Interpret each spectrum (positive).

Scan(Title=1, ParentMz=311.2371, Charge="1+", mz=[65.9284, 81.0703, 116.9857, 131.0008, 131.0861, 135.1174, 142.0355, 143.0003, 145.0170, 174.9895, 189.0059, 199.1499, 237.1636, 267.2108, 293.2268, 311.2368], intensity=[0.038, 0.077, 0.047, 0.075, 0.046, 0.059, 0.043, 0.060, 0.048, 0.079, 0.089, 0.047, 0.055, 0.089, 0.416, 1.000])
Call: Tentative composition C22H31O+. Retention time: 7.7 min.
Chance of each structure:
0.13 CC12CCC(O)CC1CCC1C2CCC23CC=CC(=O)C2CCC13 as [M+H-H2O]+
0.07 CC12CCC(O)CC1CCC1C2CCC23C=CC(=O)CC2CCC13 as [M+H-H2O]+
0.05 C=CC(=O)C1(C)CCCC2(C)C3=CCC4CC3(CCC12)CC4=C as [M+H]+
0.75 other
Fragment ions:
81.0703: C6H9+
131.0861: C10H11+
135.1174: C10H15+
237.1636: C18H21+ (loss of C4H10O)
267.2108: C20H27+ (loss of C2H4O)
293.2268: C22H29+ (loss of H2O)
311.2368: precursor

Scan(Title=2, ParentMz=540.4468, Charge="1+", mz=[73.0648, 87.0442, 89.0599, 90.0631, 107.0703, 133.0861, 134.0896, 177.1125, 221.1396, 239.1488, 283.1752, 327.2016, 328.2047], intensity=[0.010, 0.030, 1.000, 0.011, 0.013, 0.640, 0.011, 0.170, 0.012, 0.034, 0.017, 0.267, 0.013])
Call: [M+NH4]+ of C28H58O8; a weak lead is CCCCCCCCCCCCCCOCCOCCOCCOCCOCCOCCOCCO or something close to it. Class: Organooxygen compounds. Retention time: 7.8 min.
Chance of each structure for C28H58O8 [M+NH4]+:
0.61 CCCCCCCCCCCCCCOCCOCCOCCOCCOCCOCCOCCO
0.39 other
Fragment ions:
327.2016: C14H31O8+

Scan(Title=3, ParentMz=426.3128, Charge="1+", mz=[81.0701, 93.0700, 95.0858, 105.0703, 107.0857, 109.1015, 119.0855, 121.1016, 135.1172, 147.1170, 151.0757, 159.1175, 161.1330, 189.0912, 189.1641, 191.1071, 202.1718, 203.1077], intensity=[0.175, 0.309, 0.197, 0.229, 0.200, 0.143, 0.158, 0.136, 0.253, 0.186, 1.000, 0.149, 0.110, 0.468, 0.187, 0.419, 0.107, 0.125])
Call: Small ions: 161.1330 C12H17+, 159.1175 C12H15+, 147.1170 C11H15+, 135.1172 C10H15+, 121.1016 C9H13+, 119.0855 C9H11+, 109.1015 C8H13+, 107.0857 C8H11+, 105.0703 C8H9+, 95.0858 C7H11+, 93.0700 C7H9+, 81.0701 C6H9+. Tentative formulas, best first: C24H45NO3P+ (score 0.19, explains 100%). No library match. Retention time: 7.8 min.

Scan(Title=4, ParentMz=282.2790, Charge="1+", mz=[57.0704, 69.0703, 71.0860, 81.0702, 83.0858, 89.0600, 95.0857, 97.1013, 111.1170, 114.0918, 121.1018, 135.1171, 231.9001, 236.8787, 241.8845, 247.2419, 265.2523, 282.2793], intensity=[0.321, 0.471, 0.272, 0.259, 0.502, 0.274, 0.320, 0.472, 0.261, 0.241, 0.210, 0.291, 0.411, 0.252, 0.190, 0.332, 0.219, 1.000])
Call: Tentatively the lipid FA 18:1 amide (C18H35NO, [M+H]+). Retention time: 7.8 min.
Fragment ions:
57.0704: C4H9+
69.0703: C5H9+
71.0860: C5H11+
81.0702: C6H9+
83.0858: C6H11+
95.0857: C7H11+
97.1013: C7H13+
111.1170: C8H15+
114.0918: C6H12NO+
121.1018: C9H13+
135.1171: C10H15+
247.2419: C18H31+ (loss of H2O + NH3)
265.2523: C18H33O+ (loss of NH3)
282.2793: precursor

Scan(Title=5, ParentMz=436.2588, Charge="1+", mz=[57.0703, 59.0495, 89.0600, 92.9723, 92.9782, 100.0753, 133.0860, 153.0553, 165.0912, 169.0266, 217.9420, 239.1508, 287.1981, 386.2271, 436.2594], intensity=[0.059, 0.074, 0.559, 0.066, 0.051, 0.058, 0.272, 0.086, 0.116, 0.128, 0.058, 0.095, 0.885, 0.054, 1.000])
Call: Small ions: 153.0553 C8H9O3+, 133.0860 C6H13O3+, 89.0600 C4H9O2+, 59.0495 C3H7O+, 57.0703 C4H9+. Commonly read as 133.0860 (polyethylene glycol unit), 89.0600 (polyethylene glycol unit), though other structures fit. No formula scored well. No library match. Retention time: 7.8 min.

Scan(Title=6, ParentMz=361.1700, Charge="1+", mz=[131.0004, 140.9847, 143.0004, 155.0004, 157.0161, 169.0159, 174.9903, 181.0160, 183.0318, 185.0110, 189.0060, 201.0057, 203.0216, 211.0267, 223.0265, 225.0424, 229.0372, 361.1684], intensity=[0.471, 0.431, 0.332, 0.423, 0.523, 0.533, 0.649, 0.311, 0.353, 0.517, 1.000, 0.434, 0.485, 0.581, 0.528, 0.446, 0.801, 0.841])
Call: Likely nickel adduct ion: NiC17H35O2S+. Retention time: 7.8 min.

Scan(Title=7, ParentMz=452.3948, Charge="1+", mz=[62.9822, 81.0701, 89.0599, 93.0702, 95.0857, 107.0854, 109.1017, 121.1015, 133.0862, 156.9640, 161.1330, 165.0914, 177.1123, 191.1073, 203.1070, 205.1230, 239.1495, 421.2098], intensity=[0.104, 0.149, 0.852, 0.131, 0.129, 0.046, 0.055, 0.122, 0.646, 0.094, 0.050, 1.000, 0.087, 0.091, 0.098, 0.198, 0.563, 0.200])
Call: Ion C24H54NO6+, likely [M+NH4]+ of C24H50O6; structure open. Retention time: 7.8 min.
Chance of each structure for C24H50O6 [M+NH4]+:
0.47 CCCCCCCCCCCCCCOCCOCCOCCOCCOCCO
0.53 other
Fragment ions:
81.0701: C6H9+
93.0702: C7H9+
95.0857: C7H11+
107.0854: C8H11+
109.1017: C8H13+
121.1015: C9H13+
161.1330: C12H17+
165.0914: C10H13O2+
239.1495: C10H23O6+

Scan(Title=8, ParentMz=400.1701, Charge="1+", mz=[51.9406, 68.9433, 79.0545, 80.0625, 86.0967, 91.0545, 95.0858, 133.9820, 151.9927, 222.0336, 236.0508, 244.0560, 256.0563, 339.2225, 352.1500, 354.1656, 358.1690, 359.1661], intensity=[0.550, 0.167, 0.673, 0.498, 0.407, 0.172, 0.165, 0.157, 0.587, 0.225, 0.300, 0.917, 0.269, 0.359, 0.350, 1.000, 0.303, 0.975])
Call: Mass differences fit CH2O2 to 354.1656. Small ions: 95.0858 C7H11+, 91.0545 C7H7+, 86.0967 C5H12N+, 79.0545 C6H7+. Commonly read as 91.0545 (benzyl or tropylium), though other structures fit. Tentative formulas, best first: C21H26N3O3S+ (score 0.22, explains 73%). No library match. Retention time: 7.8 min.

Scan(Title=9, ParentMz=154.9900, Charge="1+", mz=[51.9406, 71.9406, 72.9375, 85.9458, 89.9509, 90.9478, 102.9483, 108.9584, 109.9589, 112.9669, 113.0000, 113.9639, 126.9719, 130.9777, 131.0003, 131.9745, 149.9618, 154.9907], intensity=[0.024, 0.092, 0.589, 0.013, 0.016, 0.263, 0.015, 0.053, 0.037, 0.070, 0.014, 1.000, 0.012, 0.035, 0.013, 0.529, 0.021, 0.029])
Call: Likely inorganic or metal-containing ion. Retention time: 7.9 min.

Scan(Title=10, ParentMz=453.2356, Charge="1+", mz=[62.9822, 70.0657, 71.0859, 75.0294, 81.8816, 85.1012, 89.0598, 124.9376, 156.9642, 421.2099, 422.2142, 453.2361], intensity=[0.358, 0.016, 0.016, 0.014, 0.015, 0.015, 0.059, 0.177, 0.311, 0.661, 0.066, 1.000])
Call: Mass differences fit CH4O to 421.2099. Small ions: 89.0598 C4H9O2+. No formula scored well. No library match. Retention time: 7.9 min.

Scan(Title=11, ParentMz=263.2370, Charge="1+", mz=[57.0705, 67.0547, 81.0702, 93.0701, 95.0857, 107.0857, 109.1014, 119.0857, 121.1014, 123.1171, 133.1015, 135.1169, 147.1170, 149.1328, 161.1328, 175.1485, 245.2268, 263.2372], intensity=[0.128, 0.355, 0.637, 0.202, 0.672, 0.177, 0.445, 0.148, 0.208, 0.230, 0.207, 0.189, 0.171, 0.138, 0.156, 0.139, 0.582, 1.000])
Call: Composition C18H31O+; not identified further. Class: Fatty Acyls. Retention time: 7.9 min.
Fragment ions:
57.0705: C4H9+
67.0547: C5H7+
81.0702: C6H9+
93.0701: C7H9+
95.0857: C7H11+
107.0857: C8H11+
109.1014: C8H13+
119.0857: C9H11+
121.1014: C9H13+
123.1171: C9H15+
133.1015: C10H13+
135.1169: C10H15+
147.1170: C11H15+
149.1328: C11H17+
161.1328: C12H17+
175.1485: C13H19+ (loss of C5H12O)
245.2268: C18H29+ (loss of H2O)
263.2372: precursor

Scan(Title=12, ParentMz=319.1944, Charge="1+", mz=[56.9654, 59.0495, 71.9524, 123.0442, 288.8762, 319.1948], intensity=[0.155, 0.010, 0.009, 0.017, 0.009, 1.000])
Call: Likely calcium adduct ion: CaC18H31O2+. This scan alone may not settle the call. Retention time: 7.9 min.

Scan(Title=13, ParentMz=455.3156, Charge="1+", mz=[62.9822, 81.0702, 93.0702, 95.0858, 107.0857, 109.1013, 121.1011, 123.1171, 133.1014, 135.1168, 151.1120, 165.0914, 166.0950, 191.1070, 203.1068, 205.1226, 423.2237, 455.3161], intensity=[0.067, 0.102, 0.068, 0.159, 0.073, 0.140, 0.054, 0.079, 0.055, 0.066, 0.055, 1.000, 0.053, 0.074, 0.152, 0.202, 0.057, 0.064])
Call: [M+H]+ of C29H42O4; a weak lead is 13'-carboxy-alpha-tocotrienol, CC(=CCCC(C)=CCCC1(C)CCc2c(C)c(O)c(C)c(C)c2O1)CCC=C(C)C(=O)O or something close to it. Class: Prenol lipids. Retention time: 7.9 min.
Chance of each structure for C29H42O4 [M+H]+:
0.36 13'-carboxy-alpha-tocotrienol, CC(=CCCC(C)=CCCC1(C)CCc2c(C)c(O)c(C)c(C)c2O1)CCC=C(C)C(=O)O
0.07 CC(=CCCC1(C)CCc2cc(O)c(C)c(C)c2O1)CCC=C(C)CC(C)C=C(C)C(=O)O
0.57 other
Fragment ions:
81.0702: C6H9+
93.0702: C7H9+
95.0858: C7H11+
107.0857: C8H11+
109.1013: C8H13+
121.1011: C9H13+
123.1171: C9H15+
133.1014: C10H13+
135.1168: C10H15+
151.1120: C10H15O+
165.0914: C10H13O2+
191.1070: C12H15O2+
203.1068: C13H15O2+
205.1226: C13H17O2+
455.3161: precursor

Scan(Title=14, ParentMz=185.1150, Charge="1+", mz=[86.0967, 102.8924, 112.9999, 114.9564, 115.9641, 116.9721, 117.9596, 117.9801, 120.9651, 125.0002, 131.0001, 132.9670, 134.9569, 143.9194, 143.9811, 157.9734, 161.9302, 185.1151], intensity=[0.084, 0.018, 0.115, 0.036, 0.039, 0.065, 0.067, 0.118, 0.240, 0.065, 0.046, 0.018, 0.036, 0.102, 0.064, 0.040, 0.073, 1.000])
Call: Likely inorganic or metal-containing ion. Retention time: 7.9 min.

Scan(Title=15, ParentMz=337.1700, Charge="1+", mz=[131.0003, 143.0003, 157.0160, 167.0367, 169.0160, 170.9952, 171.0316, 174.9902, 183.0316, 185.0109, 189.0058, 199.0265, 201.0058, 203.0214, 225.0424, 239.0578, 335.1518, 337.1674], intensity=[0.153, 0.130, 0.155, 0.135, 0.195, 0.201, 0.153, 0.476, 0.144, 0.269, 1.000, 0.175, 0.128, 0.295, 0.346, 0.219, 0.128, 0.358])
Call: Likely nickel adduct ion: NiC15H35O2S+. Retention time: 7.9 min.

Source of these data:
Organism or sample type: Mus musculus
Acquired on: Q Exactive
Preparation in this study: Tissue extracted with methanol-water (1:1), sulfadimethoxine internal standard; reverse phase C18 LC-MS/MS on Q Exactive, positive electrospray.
Extract: methanol-water (1:1)
Method: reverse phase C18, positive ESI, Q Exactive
Material: caecum
Project: ABX 3D Mouse Plates 1-16
